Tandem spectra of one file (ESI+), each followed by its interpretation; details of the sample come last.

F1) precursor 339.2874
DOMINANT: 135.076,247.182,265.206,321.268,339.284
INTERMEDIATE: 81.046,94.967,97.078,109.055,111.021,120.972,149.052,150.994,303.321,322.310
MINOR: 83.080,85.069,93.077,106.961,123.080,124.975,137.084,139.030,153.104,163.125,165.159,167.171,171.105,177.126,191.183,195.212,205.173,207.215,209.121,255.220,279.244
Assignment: Tentative composition C21H39O3+. This scan alone may not settle the call. Some main peaks are unassigned, so the spectrum may be mixed. Retention time: 42.6 min.

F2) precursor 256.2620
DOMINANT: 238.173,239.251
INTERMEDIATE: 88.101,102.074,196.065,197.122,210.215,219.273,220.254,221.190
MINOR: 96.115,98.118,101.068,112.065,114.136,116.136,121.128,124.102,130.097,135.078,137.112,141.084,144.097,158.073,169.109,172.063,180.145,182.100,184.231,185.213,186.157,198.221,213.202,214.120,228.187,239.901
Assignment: Tentative composition C16H34NO+. Some main peaks are unassigned, so the spectrum may be mixed. Retention time: 43.1 min.

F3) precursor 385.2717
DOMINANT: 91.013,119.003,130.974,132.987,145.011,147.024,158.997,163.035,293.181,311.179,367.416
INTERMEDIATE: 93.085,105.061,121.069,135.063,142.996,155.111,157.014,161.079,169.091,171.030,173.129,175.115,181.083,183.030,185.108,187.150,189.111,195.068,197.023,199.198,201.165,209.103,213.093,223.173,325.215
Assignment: Composition C25H37O3+; not identified further. This scan alone may not settle the call. Some main peaks are unassigned, so the spectrum may be mixed. Retention time: 43.0 min.

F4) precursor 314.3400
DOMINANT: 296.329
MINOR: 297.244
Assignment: Tentative composition C20H44NO+. Retention time: 42.3 min.

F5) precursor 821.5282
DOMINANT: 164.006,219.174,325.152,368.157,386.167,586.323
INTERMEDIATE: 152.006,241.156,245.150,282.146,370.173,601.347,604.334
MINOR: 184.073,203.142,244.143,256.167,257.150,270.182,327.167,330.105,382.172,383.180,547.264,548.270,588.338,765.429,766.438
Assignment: Ion C46H78O10P+, likely [M+H]+ of C46H77O10P; structure open. Class: Glycerophospholipids. This scan alone may not settle the call. (p = 0.74). Retention time: 42.7 min.
Peak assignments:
  m/z 219.174 C15H23O+
  m/z 241.156 C10H26O4P+
  m/z 282.146 C15H22O5+•
  m/z 586.323 C30H51O9P+•
  m/z 601.347 C31H54O9P+
  m/z 604.334 C30H53O10P+•

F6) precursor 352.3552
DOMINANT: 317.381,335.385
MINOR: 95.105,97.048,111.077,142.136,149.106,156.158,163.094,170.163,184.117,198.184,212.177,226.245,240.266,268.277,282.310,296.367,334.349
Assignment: Composition C23H46NO+; not identified further. This scan alone may not settle the call. Some main peaks are unassigned, so the spectrum may be mixed. Retention time: 42.4 min.

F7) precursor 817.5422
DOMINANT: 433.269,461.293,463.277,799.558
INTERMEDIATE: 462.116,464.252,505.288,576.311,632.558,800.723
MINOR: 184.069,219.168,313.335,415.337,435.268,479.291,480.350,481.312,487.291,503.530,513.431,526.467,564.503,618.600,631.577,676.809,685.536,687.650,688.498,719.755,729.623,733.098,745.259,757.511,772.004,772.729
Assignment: Tentatively the lipid PC 38:9 (C46H74NO8P, [M+NH4]+). This scan alone may not settle the call. (p = 0.64). Retention time: 42.7 min.
Peak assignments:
  m/z 461.293 C26H42N2O3P+
  m/z 487.291 C24H44N2O6P+
  m/z 632.558 C40H74NO4+

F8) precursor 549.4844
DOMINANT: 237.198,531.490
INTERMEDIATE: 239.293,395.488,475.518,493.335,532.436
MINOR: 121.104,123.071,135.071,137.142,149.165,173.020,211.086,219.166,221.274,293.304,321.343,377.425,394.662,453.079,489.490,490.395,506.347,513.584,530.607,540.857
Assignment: Tentative composition C35H65O4+. This scan alone may not settle the call. Some main peaks are unassigned, so the spectrum may be mixed. Retention time: 42.4 min.

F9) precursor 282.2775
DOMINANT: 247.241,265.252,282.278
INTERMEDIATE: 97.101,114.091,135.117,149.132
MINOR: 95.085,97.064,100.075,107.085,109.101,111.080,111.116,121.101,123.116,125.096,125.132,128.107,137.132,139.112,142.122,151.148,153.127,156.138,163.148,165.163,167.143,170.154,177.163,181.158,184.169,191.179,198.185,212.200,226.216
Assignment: Tentatively the lipid FA 18:1 amide (C18H35NO, [M+H]+). (p = 0.61). Retention time: 42.3 min.
Peak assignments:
  m/z 95.085 C7H11+
  m/z 97.064 C6H9O+
  m/z 97.101 C7H13+
  m/z 100.075 C5H10NO+
  m/z 107.085 C8H11+
  m/z 109.101 C8H13+
  m/z 111.080 C7H11O+
  m/z 111.116 C8H15+
  m/z 114.091 C6H12NO+
  m/z 121.101 C9H13+
  m/z 123.116 C9H15+
  m/z 125.096 C8H13O+
  m/z 125.132 C9H17+
  m/z 128.107 C7H14NO+
  m/z 135.117 C10H15+
  m/z 137.132 C10H17+
  m/z 139.112 C9H15O+
  m/z 142.122 C8H16NO+
  m/z 149.132 C11H17+
  m/z 151.148 C11H19+
  m/z 153.127 C10H17O+
  m/z 156.138 C9H18NO+
  m/z 165.163 C12H21+
  m/z 167.143 C11H19O+
  m/z 170.154 C10H20NO+
  m/z 181.158 C12H21O+
  m/z 184.169 C11H22NO+ loss of C7H14
  m/z 198.185 C12H24NO+ loss of C6H12
  m/z 212.200 C13H26NO+ loss of C5H10
  m/z 226.216 C14H28NO+ loss of C4H8
  m/z 247.241 C18H31+ loss of H2O + NH3
  m/z 265.252 C18H33O+ loss of NH3
  m/z 282.278 precursor

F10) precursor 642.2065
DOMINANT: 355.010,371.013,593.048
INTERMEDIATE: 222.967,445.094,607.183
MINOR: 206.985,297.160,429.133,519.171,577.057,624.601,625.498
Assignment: Reads as siloxane background ion. This scan alone may not settle the call. (p = 0.93). Retention time: 42.3 min.

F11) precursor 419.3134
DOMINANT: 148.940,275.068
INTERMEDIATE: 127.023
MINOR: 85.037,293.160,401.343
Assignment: Tentative composition C26H43O4+. This scan alone may not settle the call. Some main peaks are unassigned, so the spectrum may be mixed. Retention time: 42.2 min.

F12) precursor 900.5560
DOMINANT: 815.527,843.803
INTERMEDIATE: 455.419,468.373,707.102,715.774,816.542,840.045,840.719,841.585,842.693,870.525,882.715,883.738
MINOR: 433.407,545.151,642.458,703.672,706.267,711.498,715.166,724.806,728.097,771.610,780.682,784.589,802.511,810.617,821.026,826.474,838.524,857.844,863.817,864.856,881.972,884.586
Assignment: Tentative composition C47H83NO13P+. This ion alone may not settle the call. Retention time: 42.7 min.

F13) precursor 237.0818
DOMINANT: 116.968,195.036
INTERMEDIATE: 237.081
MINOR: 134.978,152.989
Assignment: Probably not a sample metabolite as such: calcium adduct ion, CaC8H21O3S+. (p = 0.93). Retention time: 42.2 min.

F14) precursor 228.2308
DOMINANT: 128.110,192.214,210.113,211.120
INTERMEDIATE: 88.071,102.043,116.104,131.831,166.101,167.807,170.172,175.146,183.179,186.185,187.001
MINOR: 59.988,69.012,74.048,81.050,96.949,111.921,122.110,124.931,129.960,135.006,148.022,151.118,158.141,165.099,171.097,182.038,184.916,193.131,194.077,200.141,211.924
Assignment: Tentative composition C14H30NO+. This scan alone may not settle the call. Some main peaks are unassigned, so the spectrum may be mixed. Retention time: 42.6 min.

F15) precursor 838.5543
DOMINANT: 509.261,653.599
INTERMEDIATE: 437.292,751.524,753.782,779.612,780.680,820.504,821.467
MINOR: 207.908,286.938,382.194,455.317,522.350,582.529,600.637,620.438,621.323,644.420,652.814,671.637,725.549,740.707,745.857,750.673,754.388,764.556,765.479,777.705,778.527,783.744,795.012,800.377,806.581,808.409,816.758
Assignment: Tentative composition C46H81NO10P+. This ion alone may not settle the call. (p = 0.65). Retention time: 42.4 min.
Peak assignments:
  m/z 437.292 C28H39NO3+•
  m/z 751.524 C43H76O8P+ loss of C3H5NO2

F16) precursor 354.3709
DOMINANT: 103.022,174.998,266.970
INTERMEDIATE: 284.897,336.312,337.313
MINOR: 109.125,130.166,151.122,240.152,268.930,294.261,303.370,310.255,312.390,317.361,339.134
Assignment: Tentative composition C23H48NO+. This scan alone may not settle the call. Retention time: 43.1 min.

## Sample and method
Organism or sample type: Homo sapiens
Mass spectrometer: LTQ Orbitrap Velos
Study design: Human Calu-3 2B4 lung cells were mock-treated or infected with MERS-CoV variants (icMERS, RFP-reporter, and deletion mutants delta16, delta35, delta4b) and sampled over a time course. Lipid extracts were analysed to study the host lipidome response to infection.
Material: Calu-3 2B4 cells
Time: 7 hours
Method: lipidomics, positive mode
Treatment: mock infection
Study: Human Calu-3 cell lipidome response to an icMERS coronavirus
